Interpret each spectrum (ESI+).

{"spectrum_id": "F1", "charge": "1+", "precursor_mz": 461.3674, "mz": [95.0866,97.1024,109.1023,111.1184,121.1027,123.1181,135.1193,149.0249,167.0358,282.8790], "intensity": [17,12,22,6,7,10,7,100,7,6], "label": ["C7H11+","C7H13+","C8H13+","C8H15+","C9H13+","C9H15+","C10H15+","C8H5O3+","C8H7O4+",""]}
Result: C29H49O4+; most likely C29H48O4 as [M+H]+. No structure assigned. Likely class: Benzene and substituted derivatives. Estimated probability 0.87. RT = 3478 s.
Chance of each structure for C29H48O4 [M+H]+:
  1-O-decyl 2-O-undecyl benzene-1,2-dicarboxylate, CCCCCCCCCCCOC(=O)c1ccccc1C(=O)OCCCCCCCCCC, p=0.19
  2-henicosoxycarbonylbenzoic acid, CCCCCCCCCCCCCCCCCCCCCOC(=O)c1ccccc1C(=O)O, p=0.07
  1-O-decyl 2-O-(9-methyldecyl) benzene-1,2-dicarboxylate, CCCCCCCCCCOC(=O)c1ccccc1C(=O)OCCCCCCCCC(C)C, p=0.03
  none of these, p=0.71

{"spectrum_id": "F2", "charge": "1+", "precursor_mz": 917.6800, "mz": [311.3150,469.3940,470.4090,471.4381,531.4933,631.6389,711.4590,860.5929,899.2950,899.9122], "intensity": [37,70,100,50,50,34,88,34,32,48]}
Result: Best ion formula, uncertain: C53H94N2O8P+. RT = 3483 s

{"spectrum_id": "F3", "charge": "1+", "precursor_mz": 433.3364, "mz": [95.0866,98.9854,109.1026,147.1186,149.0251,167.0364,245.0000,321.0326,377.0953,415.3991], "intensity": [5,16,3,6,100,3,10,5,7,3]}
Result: Fragments with one fitting formula: 147.1186 C11H15+. Ranked ion formulas (unconfirmed): C27H45O4+ (47% of fragment height). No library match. RT = 3486 s

{"spectrum_id": "F4", "charge": "1+", "precursor_mz": 561.5414, "mz": [263.2223,280.2597,282.2694,432.4489,509.5097,526.5494,527.5390,543.6597,544.5402,545.3131], "intensity": [4,21,6,5,3,42,6,4,100,4], "label": ["","","","","","","","","C36H68N2O+•",""]}
Result: C36H69N2O2+; most likely C36H68N2O2 as [M+H]+. No structure assigned. A better scan would help confirm this. Estimated probability 0.75. RT = 3492 s

{"spectrum_id": "F5", "precursor_mz": 565.5700, "mz": [279.1172,281.2983,282.2823,299.3091,309.3298,310.3138,327.3405,509.1899,547.5616,565.5731], "intensity": [2,40,82,100,41,84,95,6,3,35], "label": ["","C18H37N2+","C18H36NO+","C18H39N2O+","C20H41N2+","C20H40NO+","C20H43N2O+","","","C36H73N2O2+ precursor"]}
Result: Likely N-[2-(hexadecanoylamino)ethyl]octadecanamide, CCCCCCCCCCCCCCCCCC(=O)NCCNC(=O)CCCCCCCCCCCCCCC or a close isomer (C36H72N2O2, [M+H]+). Estimated probability 0.72. RT = 3503 s.
Chance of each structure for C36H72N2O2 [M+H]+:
  N-[2-(hexadecanoylamino)ethyl]octadecanamide, CCCCCCCCCCCCCCCCCC(=O)NCCNC(=O)CCCCCCCCCCCCCCC, p=0.72
  none of these, p=0.28

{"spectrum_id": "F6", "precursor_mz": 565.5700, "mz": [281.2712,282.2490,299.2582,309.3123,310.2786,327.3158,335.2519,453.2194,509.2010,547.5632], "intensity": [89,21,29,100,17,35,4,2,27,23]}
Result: The ion is C36H73N2O2+. A better scan would help confirm this. RT = 3504 s

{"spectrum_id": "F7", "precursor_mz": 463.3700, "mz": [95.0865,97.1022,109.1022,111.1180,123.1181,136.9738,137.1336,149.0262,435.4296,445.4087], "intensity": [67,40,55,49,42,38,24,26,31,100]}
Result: Fragments with one fitting formula: 137.1336 C10H17+, 123.1181 C9H15+, 111.1180 C8H15+, 109.1022 C8H13+, 97.1022 C7H13+, 95.0865 C7H11+. No formula scored well. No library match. RT = 3518 s

{"spectrum_id": "F8", "charge": "1+", "precursor_mz": 593.6053, "mz": [282.2824,309.3303,310.3143,327.3410,593.6065], "intensity": [1,23,100,41,1], "label": ["","C20H41N2+","C20H40NO+","C20H43N2O+","C38H77N2O2+ precursor"]}
Result: Likely CCCCCCCCCCCCCCCCCC(=O)NCCNC(=O)CCCCCCCCCCCCCCCCC or a close isomer (C38H76N2O2, [M+H]+). Likely class: Fatty Acyls. Estimated probability 0.75. RT = 3520 s.
Chance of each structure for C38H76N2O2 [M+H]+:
  CCCCCCCCCCCCCCCCCC(=O)NCCNC(=O)CCCCCCCCCCCCCCCCC, p=0.75
  none of these, p=0.25

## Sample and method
Sample origin: Mus musculus
MS platform: LTQ Orbitrap Velos
Preparation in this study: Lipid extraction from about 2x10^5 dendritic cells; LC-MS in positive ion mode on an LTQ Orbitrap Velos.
Material: dendritic cells
Treatment: mock inoculum
Method: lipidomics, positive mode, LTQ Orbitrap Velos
Time: 24 h
Project: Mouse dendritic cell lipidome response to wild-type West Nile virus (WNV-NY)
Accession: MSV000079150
